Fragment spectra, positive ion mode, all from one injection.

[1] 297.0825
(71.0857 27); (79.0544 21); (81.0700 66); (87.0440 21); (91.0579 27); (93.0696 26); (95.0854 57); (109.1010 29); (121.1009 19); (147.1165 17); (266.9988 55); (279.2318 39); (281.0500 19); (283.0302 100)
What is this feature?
Small ions: 95.0854 C7H11+, 93.0696 C7H9+, 87.0440 C4H7O2+, 81.0700 C6H9+, 79.0544 C6H7+, 71.0857 C5H11+. Formula: undetermined. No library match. Observed at 6.3 min.

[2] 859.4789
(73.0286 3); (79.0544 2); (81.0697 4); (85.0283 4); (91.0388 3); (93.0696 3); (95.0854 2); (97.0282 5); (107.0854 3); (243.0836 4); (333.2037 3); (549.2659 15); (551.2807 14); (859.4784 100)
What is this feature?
Small ions: 107.0854 C8H11+, 97.0282 C5H5O2+, 95.0854 C7H11+, 93.0696 C7H9+, 91.0388 C3H7O3+, 85.0283 C4H5O2+, 81.0697 C6H9+, 79.0544 C6H7+, 73.0286 C3H5O2+. Formula: undetermined. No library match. Observed at 6.3 min.

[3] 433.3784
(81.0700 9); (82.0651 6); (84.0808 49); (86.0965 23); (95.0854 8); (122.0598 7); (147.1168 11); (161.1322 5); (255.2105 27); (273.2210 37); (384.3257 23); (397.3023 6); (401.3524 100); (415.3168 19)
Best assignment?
Precursor loses CH4O to 401.3524. Tentative formulas, best first: C27H49N2O2+ 0.60. If right, neutral C27H48N2O2, [M+H]+. If C27H49N2O2+: peaks explained: 401.3524 C26H45N2O+, 384.3257 C26H42NO+, 273.2210 C19H29O+, 161.1322 C12H17+, 122.0598 C7H8NO+, 95.0854 C7H11+, 86.0965 C5H12N+, 84.0808 C5H10N+, 82.0651 C5H8N+, 81.0700 C6H9+. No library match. Observed at 6.4 min.

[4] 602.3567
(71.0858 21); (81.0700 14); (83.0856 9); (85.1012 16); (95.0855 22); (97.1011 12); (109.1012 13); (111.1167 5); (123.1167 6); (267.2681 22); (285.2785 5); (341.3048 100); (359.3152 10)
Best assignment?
Probably SQMG 18:0, C27H52O11S, as [M+NH4]+. Observed at 6.4 min.
Fragment ions: m/z 71.0858 C5H11+; m/z 81.0700 C6H9+; m/z 83.0856 C6H11+; m/z 85.1012 C6H13+; m/z 95.0855 C7H11+; m/z 97.1011 C7H13+; m/z 109.1012 C8H13+; m/z 111.1167 C8H15+; m/z 267.2681 C18H35O+; m/z 285.2785 C18H37O2+; m/z 341.3048 C21H41O3+; m/z 359.3152 C21H43O4+

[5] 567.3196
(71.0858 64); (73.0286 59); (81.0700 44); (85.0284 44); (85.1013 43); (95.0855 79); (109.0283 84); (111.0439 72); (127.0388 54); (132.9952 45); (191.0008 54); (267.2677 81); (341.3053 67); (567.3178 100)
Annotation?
Tentatively the lipid SQMG 18:0 (C27H52O11S, [M+H-H2O]+). Observed at 6.4 min.
Fragment ions: m/z 71.0858 C5H11+; m/z 73.0286 C3H5O2+; m/z 81.0700 C6H9+; m/z 85.0284 C4H5O2+; m/z 85.1013 C6H13+; m/z 95.0855 C7H11+; m/z 109.0283 C6H5O2+; m/z 111.0439 C6H7O2+; m/z 127.0388 C6H7O3+; m/z 132.9952 C4H5O3S+; m/z 191.0008 C6H7O5S+; m/z 267.2677 C18H35O+; m/z 341.3053 C21H41O3+; m/z 567.3178 precursor

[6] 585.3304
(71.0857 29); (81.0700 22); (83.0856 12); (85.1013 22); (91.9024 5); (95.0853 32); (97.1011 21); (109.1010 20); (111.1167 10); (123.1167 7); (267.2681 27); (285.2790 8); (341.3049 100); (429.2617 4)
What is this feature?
Tentatively the lipid SQMG 18:0 (C27H52O11S, [M+H]+). Observed at 6.4 min.
Fragment ions: m/z 71.0857 C5H11+; m/z 81.0700 C6H9+; m/z 83.0856 C6H11+; m/z 85.1013 C6H13+; m/z 95.0853 C7H11+; m/z 97.1011 C7H13+; m/z 109.1010 C8H13+; m/z 111.1167 C8H15+; m/z 267.2681 C18H35O+; m/z 285.2790 C18H37O2+; m/z 341.3049 C21H41O3+

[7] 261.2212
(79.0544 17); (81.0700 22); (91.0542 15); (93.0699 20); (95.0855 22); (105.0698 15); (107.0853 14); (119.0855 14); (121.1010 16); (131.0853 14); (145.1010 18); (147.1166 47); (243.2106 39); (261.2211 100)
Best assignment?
Tentatively the lipid FA 18:3 (C18H30O2, [M+H-H2O]+). Observed at 6.4 min.
Fragment ions: m/z 79.0544 C6H7+; m/z 81.0700 C6H9+; m/z 91.0542 C7H7+; m/z 93.0699 C7H9+; m/z 95.0855 C7H11+; m/z 105.0698 C8H9+; m/z 107.0853 C8H11+; m/z 119.0855 C9H11+; m/z 131.0853 C10H11+; m/z 145.1010 C11H13+; m/z 243.2106 C18H27+ (H2O lost); m/z 261.2211 precursor

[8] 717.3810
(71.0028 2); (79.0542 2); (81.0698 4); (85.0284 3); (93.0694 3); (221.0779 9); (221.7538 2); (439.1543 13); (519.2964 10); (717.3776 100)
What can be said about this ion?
Small ions: 93.0694 C7H9+, 85.0284 C4H5O2+, 81.0698 C6H9+, 79.0542 C6H7+. Formula: undetermined. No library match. Observed at 6.5 min.

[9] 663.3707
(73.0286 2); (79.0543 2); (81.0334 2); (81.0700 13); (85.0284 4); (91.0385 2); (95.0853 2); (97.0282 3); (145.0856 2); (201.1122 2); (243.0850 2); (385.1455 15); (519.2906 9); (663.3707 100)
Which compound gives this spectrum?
Small ions: 145.0856 C7H13O3+, 97.0282 C5H5O2+, 95.0853 C7H11+, 91.0385 C3H7O3+, 85.0284 C4H5O2+, 81.0700 C6H9+, 81.0334 C5H5O+, 79.0543 C6H7+, 73.0286 C3H5O2+. Tentative formulas, best first: C34H56NaO11+ 0.15. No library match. Observed at 6.5 min.

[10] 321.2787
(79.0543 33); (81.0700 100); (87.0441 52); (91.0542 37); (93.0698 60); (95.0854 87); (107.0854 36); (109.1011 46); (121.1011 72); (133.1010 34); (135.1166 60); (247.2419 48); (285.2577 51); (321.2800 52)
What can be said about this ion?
Tentatively the lipid FA 21:3 (C21H36O2, [M+H]+). Observed at 6.6 min.
Fragment ions: m/z 79.0543 C6H7+; m/z 81.0700 C6H9+; m/z 87.0441 C4H7O2+; m/z 91.0542 C7H7+; m/z 93.0698 C7H9+; m/z 95.0854 C7H11+; m/z 107.0854 C8H11+; m/z 109.1011 C8H13+; m/z 247.2419 C18H31+ (C3H6O2 lost); m/z 285.2577 C21H33+ (2 H2O lost); m/z 321.2800 precursor

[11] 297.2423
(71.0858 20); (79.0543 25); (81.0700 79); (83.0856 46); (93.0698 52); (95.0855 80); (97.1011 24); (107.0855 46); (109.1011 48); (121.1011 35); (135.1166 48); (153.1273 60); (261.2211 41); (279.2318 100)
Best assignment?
Probably FA 18:2;O, C18H32O3, as [M+H]+. Observed at 6.6 min.
Fragment ions: m/z 71.0858 C5H11+; m/z 79.0543 C6H7+; m/z 81.0700 C6H9+; m/z 83.0856 C6H11+; m/z 93.0698 C7H9+; m/z 95.0855 C7H11+; m/z 97.1011 C7H13+; m/z 107.0855 C8H11+; m/z 109.1011 C8H13+; m/z 153.1273 C10H17O+; m/z 261.2211 C18H29O+ (2 H2O lost); m/z 279.2318 C18H31O2+ (H2O lost)

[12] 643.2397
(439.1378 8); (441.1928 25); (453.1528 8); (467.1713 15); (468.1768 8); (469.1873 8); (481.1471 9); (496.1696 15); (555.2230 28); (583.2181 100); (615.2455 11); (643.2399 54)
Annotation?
Likely formula C34H34N4O9 ([M+H]+, ion C34H35N4O9+). Observed at 6.6 min.
Fragment ions: m/z 439.1378 C24H23O8+; m/z 467.1713 C27H23N4O4+; m/z 468.1768 C24H26N3O7+; m/z 469.1873 C27H25N4O4+; m/z 496.1696 C25H26N3O8+; m/z 555.2230 C31H31N4O6+ (C3H4O3 lost); m/z 583.2181 C32H31N4O7+ (C2H4O2 lost); m/z 615.2455 C33H35N4O8+ (CO lost); m/z 643.2399 precursor

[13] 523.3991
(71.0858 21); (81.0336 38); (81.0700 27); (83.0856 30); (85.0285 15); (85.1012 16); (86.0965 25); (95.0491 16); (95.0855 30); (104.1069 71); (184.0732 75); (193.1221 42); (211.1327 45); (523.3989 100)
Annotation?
Small ions: 104.1069 C5H14NO+, 95.0855 C7H11+, 95.0491 C6H7O+, 86.0965 C5H12N+, 85.1012 C6H13+, 85.0285 C4H5O2+, 83.0856 C6H11+, 81.0700 C6H9+, 81.0336 C5H5O+, 71.0858 C5H11+. Possible markers: 104.1069 (choline). Formula: undetermined. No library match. Observed at 6.6 min.

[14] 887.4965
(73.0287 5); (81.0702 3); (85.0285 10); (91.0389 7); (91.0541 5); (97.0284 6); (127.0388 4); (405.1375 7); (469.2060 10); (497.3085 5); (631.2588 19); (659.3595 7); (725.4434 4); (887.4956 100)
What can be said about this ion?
Likely formula C43H76O17 ([M+Na]+, ion C43H76NaO17+). Another ion of the same compound would help confirm this. Observed at 6.7 min.
Fragment ions: m/z 73.0287 C3H5O2+; m/z 81.0702 C6H9+; m/z 85.0285 C4H5O2+; m/z 91.0389 C3H7O3+; m/z 91.0541 C7H7+; m/z 97.0284 C5H5O2+; m/z 127.0388 C6H7O3+; m/z 469.2060 C23H33O10+; m/z 497.3085 C25H46NaO8+; m/z 631.2588 C27H44NaO15+; m/z 659.3595 C31H56NaO13+; m/z 725.4434 C37H66NaO12+; m/z 887.4956 precursor

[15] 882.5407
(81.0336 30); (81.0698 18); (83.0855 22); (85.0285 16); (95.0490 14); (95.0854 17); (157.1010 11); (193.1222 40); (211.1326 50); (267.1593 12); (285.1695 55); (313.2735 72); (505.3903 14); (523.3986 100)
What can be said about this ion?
Likely formula C43H76O17 ([M+NH4]+, ion C43H80NO17+). Observed at 6.7 min.
Fragment ions: m/z 81.0336 C5H5O+; m/z 81.0698 C6H9+; m/z 83.0855 C6H11+; m/z 85.0285 C4H5O2+; m/z 95.0490 C6H7O+; m/z 95.0854 C7H11+; m/z 157.1010 C12H13+; m/z 193.1222 C12H17O2+; m/z 211.1326 C12H19O3+; m/z 267.1593 C15H23O4+; m/z 285.1695 C15H25O5+; m/z 313.2735 C19H37O3+; m/z 523.3986 C31H55O6+

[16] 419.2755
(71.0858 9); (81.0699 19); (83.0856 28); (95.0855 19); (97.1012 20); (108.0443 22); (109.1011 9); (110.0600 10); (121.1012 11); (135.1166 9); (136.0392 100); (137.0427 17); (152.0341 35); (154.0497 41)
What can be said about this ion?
Best ion formula, uncertain: C23H40NaO5+. Another ion of the same compound would help confirm this. Observed at 6.7 min.

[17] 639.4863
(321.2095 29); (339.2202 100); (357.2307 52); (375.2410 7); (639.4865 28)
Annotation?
Tentative formulas, best first: C36H68N2O5P+ 0.10. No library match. Observed at 6.8 min.

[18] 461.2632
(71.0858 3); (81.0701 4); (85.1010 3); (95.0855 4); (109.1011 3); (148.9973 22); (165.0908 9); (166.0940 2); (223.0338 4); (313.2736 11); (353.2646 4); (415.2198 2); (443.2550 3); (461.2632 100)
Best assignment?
Tentatively CCCCCCCCCCCCCCCC(=O)OCC(O)COP(=O)(O)OCC or a related isomer (C21H43O7P, [M+Na]+). Class: Glycerophospholipids. Observed at 6.9 min.
Fragment ions: m/z 71.0858 C5H11+; m/z 81.0701 C6H9+; m/z 85.1010 C6H13+; m/z 95.0855 C7H11+; m/z 109.1011 C8H13+; m/z 148.9973 C2H7NaO4P+; m/z 165.0908 C10H13O2+; m/z 223.0338 C5H13NaO6P+; m/z 313.2736 C19H37O3+; m/z 461.2632 precursor
Chance of each structure for C21H43O7P [M+Na]+: CCCCCCCCCCCCCCCC(=O)OCC(O)COP(=O)(O)OCC: 0.21; CCCCCCCCCCCCCCCC(=O)OCC(O)COP(=O)(OC)OC: 0.21; other: 0.58

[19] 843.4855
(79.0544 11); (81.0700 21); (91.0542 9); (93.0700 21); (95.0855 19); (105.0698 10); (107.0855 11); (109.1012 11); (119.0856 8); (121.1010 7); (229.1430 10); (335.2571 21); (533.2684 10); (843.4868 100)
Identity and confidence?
Small ions: 119.0856 C9H11+, 109.1012 C8H13+, 107.0855 C8H11+, 105.0698 C8H9+, 95.0855 C7H11+, 93.0700 C7H9+, 91.0542 C7H7+, 81.0700 C6H9+, 79.0544 C6H7+. Possible markers: 91.0542 (benzyl or tropylium). Formula: undetermined. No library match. Observed at 6.9 min.

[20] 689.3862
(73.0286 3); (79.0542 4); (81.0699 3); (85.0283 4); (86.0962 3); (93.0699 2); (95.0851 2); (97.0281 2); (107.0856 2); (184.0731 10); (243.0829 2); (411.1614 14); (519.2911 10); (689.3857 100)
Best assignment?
Small ions: 107.0856 C8H11+, 97.0281 C5H5O2+, 95.0851 C7H11+, 93.0699 C7H9+, 86.0962 C5H12N+, 85.0283 C4H5O2+, 81.0699 C6H9+, 79.0542 C6H7+, 73.0286 C3H5O2+. Formula: undetermined. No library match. Observed at 7.0 min.

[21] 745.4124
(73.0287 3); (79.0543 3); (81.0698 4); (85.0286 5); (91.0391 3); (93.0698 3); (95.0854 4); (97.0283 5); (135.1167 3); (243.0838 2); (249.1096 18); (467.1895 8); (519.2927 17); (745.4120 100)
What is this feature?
Likely formula C39H62O12 ([M+Na]+, ion C39H62NaO12+). Observed at 7.1 min.
Fragment ions: m/z 73.0287 C3H5O2+; m/z 79.0543 C6H7+; m/z 81.0698 C6H9+; m/z 85.0286 C4H5O2+; m/z 91.0391 C3H7O3+; m/z 93.0698 C7H9+; m/z 95.0854 C7H11+; m/z 97.0283 C5H5O2+; m/z 243.0838 C9H16NaO6+; m/z 249.1096 C12H18NaO4+; m/z 519.2927 C27H44NaO8+; m/z 745.4120 precursor

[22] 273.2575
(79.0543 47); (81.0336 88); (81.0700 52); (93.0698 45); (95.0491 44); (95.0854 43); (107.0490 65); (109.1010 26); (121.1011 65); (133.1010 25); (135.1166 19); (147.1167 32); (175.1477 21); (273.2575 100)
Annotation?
The ion is C20H33+. Observed at 7.1 min.
Fragment ions: m/z 79.0543 C6H7+; m/z 81.0700 C6H9+; m/z 93.0698 C7H9+; m/z 95.0854 C7H11+; m/z 109.1010 C8H13+; m/z 175.1477 C13H19+ (C7H14 lost); m/z 273.2575 precursor

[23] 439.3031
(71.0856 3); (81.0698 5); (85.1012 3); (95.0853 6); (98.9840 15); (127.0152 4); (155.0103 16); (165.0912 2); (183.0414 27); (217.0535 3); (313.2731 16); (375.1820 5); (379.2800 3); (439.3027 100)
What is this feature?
Small ions: 165.0912 C10H13O2+, 95.0853 C7H11+, 85.1012 C6H13+, 81.0698 C6H9+, 71.0856 C5H11+. Tentative formulas, best first: C23H44NaO6+ 0.10. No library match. Observed at 7.1 min.

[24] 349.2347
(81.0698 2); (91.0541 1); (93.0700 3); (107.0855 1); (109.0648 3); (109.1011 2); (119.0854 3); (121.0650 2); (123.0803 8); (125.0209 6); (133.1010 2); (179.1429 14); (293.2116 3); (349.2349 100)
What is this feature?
Best ion formula, uncertain: C19H34NaO4+. Observed at 7.2 min.
Fragment ions: m/z 81.0698 C6H9+; m/z 91.0541 C7H7+; m/z 93.0700 C7H9+; m/z 107.0855 C8H11+; m/z 109.0648 C7H9O+; m/z 109.1011 C8H13+; m/z 119.0854 C9H11+; m/z 121.0650 C8H9O+; m/z 123.0803 C8H11O+; m/z 125.0209 C4H6NaO3+; m/z 179.1429 C12H19O+; m/z 293.2116 C18H29O3+ (CH5NaO lost); m/z 349.2349 precursor

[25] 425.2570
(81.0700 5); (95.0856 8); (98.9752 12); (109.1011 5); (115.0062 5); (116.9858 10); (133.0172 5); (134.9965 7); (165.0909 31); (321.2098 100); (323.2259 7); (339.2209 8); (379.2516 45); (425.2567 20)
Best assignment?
Precursor loses CH2O2 to 379.2516. Small ions: 109.1011 C8H13+, 95.0856 C7H11+, 81.0700 C6H9+. Formula: undetermined. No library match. Observed at 7.2 min.

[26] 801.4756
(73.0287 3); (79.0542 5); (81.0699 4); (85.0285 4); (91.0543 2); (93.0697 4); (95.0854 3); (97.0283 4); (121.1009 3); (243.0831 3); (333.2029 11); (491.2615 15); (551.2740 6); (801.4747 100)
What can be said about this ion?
Likely formula C43H70O12 ([M+Na]+, ion C43H70NaO12+). Observed at 7.4 min.
Fragment ions: m/z 73.0287 C3H5O2+; m/z 79.0542 C6H7+; m/z 81.0699 C6H9+; m/z 85.0285 C4H5O2+; m/z 91.0543 C7H7+; m/z 93.0697 C7H9+; m/z 95.0854 C7H11+; m/z 97.0283 C5H5O2+; m/z 243.0831 C9H16NaO6+; m/z 333.2029 C18H30NaO4+; m/z 491.2615 C25H40NaO8+; m/z 801.4747 precursor

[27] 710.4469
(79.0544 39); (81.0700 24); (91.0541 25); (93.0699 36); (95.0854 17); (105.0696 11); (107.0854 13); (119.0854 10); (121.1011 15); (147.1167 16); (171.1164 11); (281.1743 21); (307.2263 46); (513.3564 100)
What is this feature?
Likely formula C38H60O11 ([M+NH4]+, ion C38H64NO11+). Observed at 7.4 min.
Fragment ions: m/z 79.0544 C6H7+; m/z 81.0700 C6H9+; m/z 91.0541 C7H7+; m/z 93.0699 C7H9+; m/z 95.0854 C7H11+; m/z 105.0696 C8H9+; m/z 107.0854 C8H11+; m/z 119.0854 C9H11+; m/z 171.1164 C13H15+; m/z 281.1743 C16H25O4+; m/z 307.2263 C19H31O3+; m/z 513.3564 C32H49O5+

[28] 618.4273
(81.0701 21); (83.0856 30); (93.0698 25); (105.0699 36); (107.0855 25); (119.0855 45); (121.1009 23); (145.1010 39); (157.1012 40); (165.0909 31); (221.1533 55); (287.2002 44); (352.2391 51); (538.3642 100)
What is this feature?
Small ions: 165.0909 C10H13O2+, 157.1012 C12H13+, 145.1010 C11H13+, 119.0855 C9H11+, 107.0855 C8H11+, 105.0699 C8H9+, 93.0698 C7H9+, 83.0856 C6H11+, 81.0701 C6H9+. Tentative formulas, best first: C36H61NO5P+ 0.24. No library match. Observed at 7.5 min.

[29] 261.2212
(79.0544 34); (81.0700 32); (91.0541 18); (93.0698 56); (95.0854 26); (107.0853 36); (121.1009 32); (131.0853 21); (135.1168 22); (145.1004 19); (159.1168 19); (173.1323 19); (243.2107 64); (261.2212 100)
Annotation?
Tentatively the lipid FA 18:3 (C18H30O2, [M+H-H2O]+). Observed at 7.5 min.
Fragment ions: m/z 79.0544 C6H7+; m/z 81.0700 C6H9+; m/z 91.0541 C7H7+; m/z 93.0698 C7H9+; m/z 95.0854 C7H11+; m/z 107.0853 C8H11+; m/z 131.0853 C10H11+; m/z 145.1004 C11H13+; m/z 159.1168 C12H15+; m/z 173.1323 C13H17+ (C5H12O lost); m/z 243.2107 C18H27+ (H2O lost); m/z 261.2212 precursor

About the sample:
Organisms in the study include: Homo sapiens, Solanum lycopersicum
Instrument: Q Exactive
Preparation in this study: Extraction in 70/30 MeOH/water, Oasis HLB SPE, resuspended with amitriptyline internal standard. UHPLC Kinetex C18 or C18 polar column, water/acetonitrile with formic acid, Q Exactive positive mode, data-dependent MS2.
Method: C18-RTshift chromatography, positive mode, Q Exactive
Group: mixture percent fecal 1_fecal 2_tomato_serum: 25_0_75_0
Material: mixture of extracts
Extract: 70/30 methanol/water, SPE
Study: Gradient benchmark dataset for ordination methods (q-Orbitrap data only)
